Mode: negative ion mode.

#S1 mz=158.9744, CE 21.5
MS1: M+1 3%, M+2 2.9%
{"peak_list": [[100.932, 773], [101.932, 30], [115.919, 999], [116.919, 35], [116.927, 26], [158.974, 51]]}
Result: Reads as inorganic or metal-containing ion. RT 32.6 min.

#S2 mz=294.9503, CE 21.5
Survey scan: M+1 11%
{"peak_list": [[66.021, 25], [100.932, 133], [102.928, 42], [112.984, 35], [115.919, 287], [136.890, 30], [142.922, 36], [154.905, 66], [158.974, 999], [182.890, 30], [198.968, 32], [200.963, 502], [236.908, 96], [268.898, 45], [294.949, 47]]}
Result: Reads as inorganic or metal-containing ion. RT 32.6 min.

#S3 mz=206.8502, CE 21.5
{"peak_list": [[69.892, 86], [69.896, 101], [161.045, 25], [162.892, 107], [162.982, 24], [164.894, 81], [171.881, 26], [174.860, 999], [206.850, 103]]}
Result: Reads as inorganic or metal-containing ion. RT 32.6 min.

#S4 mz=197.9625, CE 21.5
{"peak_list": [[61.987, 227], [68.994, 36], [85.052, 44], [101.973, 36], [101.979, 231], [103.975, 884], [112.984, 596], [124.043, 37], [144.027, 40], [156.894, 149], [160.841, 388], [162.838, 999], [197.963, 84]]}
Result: Reads as inorganic or metal-containing ion. The spectrum may be mixed. RT 32.6 min.

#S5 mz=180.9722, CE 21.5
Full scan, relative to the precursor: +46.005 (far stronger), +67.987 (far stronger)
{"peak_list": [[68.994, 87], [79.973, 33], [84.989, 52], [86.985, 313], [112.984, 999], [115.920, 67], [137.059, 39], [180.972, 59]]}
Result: Reads as inorganic or metal-containing ion. RT 32.6 min.

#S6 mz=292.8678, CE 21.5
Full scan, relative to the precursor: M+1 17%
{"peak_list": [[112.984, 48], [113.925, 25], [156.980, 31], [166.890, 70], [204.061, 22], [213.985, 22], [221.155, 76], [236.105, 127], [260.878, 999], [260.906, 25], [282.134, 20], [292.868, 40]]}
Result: Reads as inorganic or metal-containing ion. RT 32.6 min.

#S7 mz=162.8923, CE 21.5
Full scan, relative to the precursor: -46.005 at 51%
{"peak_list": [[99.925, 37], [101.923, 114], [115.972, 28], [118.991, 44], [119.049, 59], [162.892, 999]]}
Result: Reads as inorganic or metal-containing ion. RT 32.6 min.

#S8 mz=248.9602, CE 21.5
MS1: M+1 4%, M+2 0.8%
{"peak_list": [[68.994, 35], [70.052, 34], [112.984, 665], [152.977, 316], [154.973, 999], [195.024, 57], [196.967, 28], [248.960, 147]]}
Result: Reads as inorganic or metal-containing ion. RT 32.6 min.

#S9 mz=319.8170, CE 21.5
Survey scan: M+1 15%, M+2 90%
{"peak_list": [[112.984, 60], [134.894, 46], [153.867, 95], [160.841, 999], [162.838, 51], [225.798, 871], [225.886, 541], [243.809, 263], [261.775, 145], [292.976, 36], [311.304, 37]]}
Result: Reads as inorganic or metal-containing ion. RT 32.6 min.

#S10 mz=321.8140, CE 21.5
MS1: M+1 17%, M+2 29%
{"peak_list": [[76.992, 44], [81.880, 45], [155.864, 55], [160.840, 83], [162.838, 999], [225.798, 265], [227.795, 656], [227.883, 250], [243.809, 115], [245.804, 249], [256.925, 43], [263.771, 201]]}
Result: Reads as inorganic or metal-containing ion. RT 32.6 min.

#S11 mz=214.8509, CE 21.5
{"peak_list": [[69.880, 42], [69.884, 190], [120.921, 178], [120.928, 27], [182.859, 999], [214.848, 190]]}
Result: Reads as inorganic or metal-containing ion. The spectrum may be mixed. RT 32.6 min.

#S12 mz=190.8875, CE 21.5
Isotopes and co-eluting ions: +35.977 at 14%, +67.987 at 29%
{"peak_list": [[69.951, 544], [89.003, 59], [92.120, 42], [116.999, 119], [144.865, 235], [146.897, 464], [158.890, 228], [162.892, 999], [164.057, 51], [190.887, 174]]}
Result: Reads as inorganic or metal-containing ion. RT 32.6 min.

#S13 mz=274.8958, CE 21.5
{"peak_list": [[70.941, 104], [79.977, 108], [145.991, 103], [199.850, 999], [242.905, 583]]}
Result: Reads as inorganic or metal-containing ion. RT 32.6 min.

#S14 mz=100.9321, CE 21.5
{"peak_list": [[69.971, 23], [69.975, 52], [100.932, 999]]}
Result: Reads as inorganic or metal-containing ion. This scan alone may not settle the call. RT 32.6 min.

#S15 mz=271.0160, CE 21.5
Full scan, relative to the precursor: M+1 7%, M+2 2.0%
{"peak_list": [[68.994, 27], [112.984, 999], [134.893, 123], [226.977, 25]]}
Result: Reads as inorganic or metal-containing ion. RT 32.6 min.

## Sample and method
Species: Solanum lycopersicum
Mass spectrometer: Thermo Q Exactive Plus Orbitrap
Preparation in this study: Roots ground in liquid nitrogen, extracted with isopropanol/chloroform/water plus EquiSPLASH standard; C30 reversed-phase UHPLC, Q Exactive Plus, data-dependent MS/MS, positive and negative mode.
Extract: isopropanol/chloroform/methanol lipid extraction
Method: C30 reversed phase, negative mode
Material: roots
Treatment: hypoxia (48 h waterlogging)
Strain: Moneymaker
Title: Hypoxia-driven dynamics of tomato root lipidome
